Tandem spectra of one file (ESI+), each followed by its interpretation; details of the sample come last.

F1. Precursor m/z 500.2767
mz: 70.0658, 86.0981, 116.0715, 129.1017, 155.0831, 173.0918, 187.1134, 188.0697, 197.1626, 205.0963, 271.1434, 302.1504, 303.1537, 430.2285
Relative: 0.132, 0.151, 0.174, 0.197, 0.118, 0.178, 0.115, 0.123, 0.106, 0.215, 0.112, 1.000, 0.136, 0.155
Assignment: Low-mass fragments fit 173.0918 C7H13N2O3+. RT = 3.1 min

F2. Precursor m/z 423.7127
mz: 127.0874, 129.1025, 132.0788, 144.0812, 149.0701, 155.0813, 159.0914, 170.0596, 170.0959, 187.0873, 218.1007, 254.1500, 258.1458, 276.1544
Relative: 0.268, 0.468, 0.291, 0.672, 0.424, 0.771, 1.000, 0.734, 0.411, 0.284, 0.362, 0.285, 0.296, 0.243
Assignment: Low-mass fragments fit 170.0959 C12H12N+, 159.0914 C10H11N2+, 155.0813 C7H11N2O2+, 144.0812 C10H10N+, 129.1025 C6H13N2O+. Possible markers: 159.0914 (tryptophan immonium). RT = 3.1 min

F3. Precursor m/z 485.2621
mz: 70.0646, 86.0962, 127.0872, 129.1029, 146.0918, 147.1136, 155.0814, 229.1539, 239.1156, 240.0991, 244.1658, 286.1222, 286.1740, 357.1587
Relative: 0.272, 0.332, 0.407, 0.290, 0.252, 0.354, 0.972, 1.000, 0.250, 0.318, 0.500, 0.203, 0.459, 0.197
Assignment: Low-mass fragments fit 155.0814 C7H11N2O2+, 127.0872 C6H11N2O+, 86.0962 C5H12N+, 70.0646 C4H8N+. Possible markers: 86.0962 (leucine or isoleucine immonium), 70.0646 (proline immonium). RT = 2.9 min

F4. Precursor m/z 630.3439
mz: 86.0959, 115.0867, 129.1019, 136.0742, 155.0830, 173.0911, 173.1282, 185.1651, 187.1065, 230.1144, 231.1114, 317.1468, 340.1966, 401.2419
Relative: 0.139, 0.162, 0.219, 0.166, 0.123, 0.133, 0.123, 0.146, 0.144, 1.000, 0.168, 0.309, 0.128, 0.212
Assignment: Tentative composition C27H48N7O10+. This scan alone may not settle the call. Estimated probability 0.68. RT = 3.1 min.
Assigned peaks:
- 340.1966 = C14H30NO8+
- 231.1114 = C11H13N5O+•
- 185.1651 = C10H21N2O+
- 173.1282 = C8H17N2O2+
- 136.0742 = C6H8N4+•
- 129.1019 = C6H13N2O+
- 115.0867 = C5H11N2O+
- 86.0959 = C5H12N+

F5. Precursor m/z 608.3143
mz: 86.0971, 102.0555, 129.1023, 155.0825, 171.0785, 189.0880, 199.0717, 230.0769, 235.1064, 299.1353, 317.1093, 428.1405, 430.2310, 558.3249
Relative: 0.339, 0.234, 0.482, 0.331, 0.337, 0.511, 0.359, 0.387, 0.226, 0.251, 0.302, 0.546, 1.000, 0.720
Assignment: Low-mass fragments fit 129.1023 C6H13N2O+, 102.0555 C4H8NO2+. RT = 3.2 min

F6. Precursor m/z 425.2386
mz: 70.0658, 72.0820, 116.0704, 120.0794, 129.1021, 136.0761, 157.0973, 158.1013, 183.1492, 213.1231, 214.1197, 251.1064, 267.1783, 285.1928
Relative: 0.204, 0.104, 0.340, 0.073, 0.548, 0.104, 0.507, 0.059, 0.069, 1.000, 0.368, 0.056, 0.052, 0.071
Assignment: Tentative composition C20H33N4O6+. Estimated probability 0.59. RT = 2.9 min.
Assigned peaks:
- 285.1928 = C13H25N4O3+
- 251.1064 = C17H15O2+
- 213.1231 = C10H17N2O3+
- 183.1492 = C10H19N2O+
- 157.0973 = C7H13N2O2+
- 136.0761 = C8H10NO+
- 129.1021 = C6H13N2O+
- 116.0704 = C5H10NO2+
- 70.0658 = C4H8N+

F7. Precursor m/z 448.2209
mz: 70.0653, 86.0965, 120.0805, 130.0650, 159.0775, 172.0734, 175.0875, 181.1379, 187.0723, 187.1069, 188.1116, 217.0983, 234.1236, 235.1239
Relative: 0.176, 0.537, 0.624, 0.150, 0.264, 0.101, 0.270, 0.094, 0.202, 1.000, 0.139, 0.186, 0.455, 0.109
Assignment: Low-mass fragments fit 130.0650 C9H8N+, 120.0805 C8H10N+, 86.0965 C5H12N+, 70.0653 C4H8N+. Possible markers: 120.0805 (phenylalanine immonium), 86.0965 (leucine or isoleucine immonium), 70.0653 (proline immonium). RT = 2.8 min

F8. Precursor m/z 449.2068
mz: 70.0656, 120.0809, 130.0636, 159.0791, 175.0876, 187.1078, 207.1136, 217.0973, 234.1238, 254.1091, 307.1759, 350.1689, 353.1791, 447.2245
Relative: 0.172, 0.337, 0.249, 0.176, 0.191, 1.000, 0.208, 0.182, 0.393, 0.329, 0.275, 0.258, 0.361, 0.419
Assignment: Ion C18H33N4O7S+, likely [M+H]+ of C18H32N4O7S; structure open. This scan alone may not settle the call. Estimated probability 0.88. RT = 2.8 min.
Assigned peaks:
- 254.1091 = C12H18N2O2S+•
- 234.1238 = C12H16N3O2+
- 217.0973 = C12H13N2O2+
- 207.1136 = C11H15N2O2+
- 187.1078 = C8H15N2O3+
- 175.0876 = C10H11N2O+
- 159.0791 = C9H9N3+•
- 120.0809 = C8H10N+
- 70.0656 = C4H8N+

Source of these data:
Organism: Acinonyx jubatus
MS platform: maXis
Extract: 50% methanol
Method: C18 UHPLC, maXis Q-TOF, positive mode
Treatment: diet transition phase 2
Material: feces
Project: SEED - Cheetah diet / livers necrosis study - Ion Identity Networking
Tags: cheetah, liver, diet, food, fecal
MassIVE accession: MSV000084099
